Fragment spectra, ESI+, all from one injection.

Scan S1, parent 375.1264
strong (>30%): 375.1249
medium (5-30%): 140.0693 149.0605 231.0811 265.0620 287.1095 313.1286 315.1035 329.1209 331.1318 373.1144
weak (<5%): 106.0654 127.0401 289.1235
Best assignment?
Ion formula C14H24NaO10+; adduct and structure open. This scan alone may not settle the call. RT 1.2 min.

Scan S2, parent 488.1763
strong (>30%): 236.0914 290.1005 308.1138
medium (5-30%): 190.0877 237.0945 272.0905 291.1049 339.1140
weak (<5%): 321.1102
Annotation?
C21H30NO12+; most likely C21H29NO12 as [M+H]+. No structure assigned. RT 1.4 min.
Fragment ions: m/z 236.0914 C12H14NO4+; m/z 290.1005 C12H18O8+•; m/z 308.1138 C15H18NO6+

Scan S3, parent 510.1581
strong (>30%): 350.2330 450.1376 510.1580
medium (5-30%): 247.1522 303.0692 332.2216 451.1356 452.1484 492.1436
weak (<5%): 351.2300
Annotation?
C21H29NNaO12+; most likely C21H29NO12 as [M+Na]+. No structure assigned. Another ion of the same compound would help confirm this. RT 1.4 min.
Fragment ions: m/z 303.0692 C10H16NaO9+; m/z 450.1376 C19H25NNaO10+ (C2H4O2 lost); m/z 510.1580 precursor

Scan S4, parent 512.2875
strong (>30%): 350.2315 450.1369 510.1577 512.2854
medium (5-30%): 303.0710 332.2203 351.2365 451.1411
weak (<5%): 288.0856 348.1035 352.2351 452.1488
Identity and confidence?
Ion formula probably C26H42NO9+. This scan alone may not settle the call. RT 1.5 min.

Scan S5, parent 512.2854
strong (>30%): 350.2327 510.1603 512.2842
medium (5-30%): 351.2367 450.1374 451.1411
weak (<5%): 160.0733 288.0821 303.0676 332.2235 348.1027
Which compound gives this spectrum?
Ion formula probably C26H42NO9+. This scan alone may not settle the call. RT 1.5 min.

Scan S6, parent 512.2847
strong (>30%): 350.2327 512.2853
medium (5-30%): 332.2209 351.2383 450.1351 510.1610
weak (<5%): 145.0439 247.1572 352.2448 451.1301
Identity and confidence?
C26H42NO9+; most likely C26H41NO9 as [M+H]+. No structure assigned. RT 1.5 min.
Fragment ions: m/z 332.2209 C20H30NO3+; m/z 350.2327 C20H32NO4+; m/z 512.2853 precursor

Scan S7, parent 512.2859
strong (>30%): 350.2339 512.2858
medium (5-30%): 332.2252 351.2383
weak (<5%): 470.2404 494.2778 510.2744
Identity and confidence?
C26H42NO9+; most likely C26H41NO9 as [M+H]+. No structure assigned. RT 1.6 min.
Fragment ions: m/z 350.2339 C20H32NO4+; m/z 470.2404 C23H36NO9+ (C3H6 lost); m/z 512.2858 precursor

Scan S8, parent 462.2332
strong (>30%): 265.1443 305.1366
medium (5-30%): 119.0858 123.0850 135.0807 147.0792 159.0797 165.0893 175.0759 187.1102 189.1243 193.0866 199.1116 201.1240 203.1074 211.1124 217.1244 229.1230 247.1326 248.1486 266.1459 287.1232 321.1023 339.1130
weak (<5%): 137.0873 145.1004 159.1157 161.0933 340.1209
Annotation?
C21H36NO10+; most likely C21H32O10 as [M+NH4]+. No structure assigned. RT 1.6 min.

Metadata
Source given for the study: food metagenome
Acquired on: maXis
Preparation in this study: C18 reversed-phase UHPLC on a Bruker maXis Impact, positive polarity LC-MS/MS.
Method: maXis Impact C18 RP-UHPLC positive mode
Material: shishito pepper
Setting: food
Dataset: GFOP CMI workshop test data
Accession: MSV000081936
